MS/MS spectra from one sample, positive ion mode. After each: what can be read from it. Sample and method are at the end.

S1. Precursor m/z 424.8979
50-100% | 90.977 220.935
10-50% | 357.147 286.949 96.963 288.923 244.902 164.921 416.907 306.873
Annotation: Likely inorganic or metal-containing ion. A better scan would help confirm this. Confidence 0.78. The spectrum may be mixed. Elutes at 2069 s. Energy setting: 27.5.

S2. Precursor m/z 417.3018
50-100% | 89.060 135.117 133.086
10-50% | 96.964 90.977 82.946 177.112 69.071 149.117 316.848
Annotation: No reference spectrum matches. No confident formula. Fragments with one fitting formula: 149.117 C7H17O3+, 135.117 C10H15+, 133.086 C6H13O3+, 89.060 C4H9O2+. Elutes at 2069 s. Energy setting: 27.5.

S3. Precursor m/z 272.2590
50-100% | 272.259 [C16H34NO2+ precursor]
10-50% | 104.071 [C4H10NO2+ (loss of C12H24)] 58.066 [C3H8N+]
0-10% | 57.071 [C4H9+] 96.963 90.977 71.086 [C5H11+] 254.249 [C16H32NO+ (loss of H2O)] 96.966 212.165
Annotation: Tentatively 2-(Dodecyldimethylammonio)acetate, CCCCCCCCCCCC[N+](C)(C)CC(=O)[O-] or a related isomer (C16H33NO2, [M+H]+). Confidence 0.67. Elutes at 2068 s. Energy setting: 27.5.
Chance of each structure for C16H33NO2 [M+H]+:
  0.67 2-(Dodecyldimethylammonio)acetate, CCCCCCCCCCCC[N+](C)(C)CC(=O)[O-]
  0.33 not listed

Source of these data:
Sample origin: Homo sapiens
Instrument: Thermo Q Exactive Orbitrap
Sample metadata: extract: acetonitrile phase (polar lipids); clinical group: healthy; material: adipose tissue; extraction phase: ACN; sample source: Abdominal WAT
Study: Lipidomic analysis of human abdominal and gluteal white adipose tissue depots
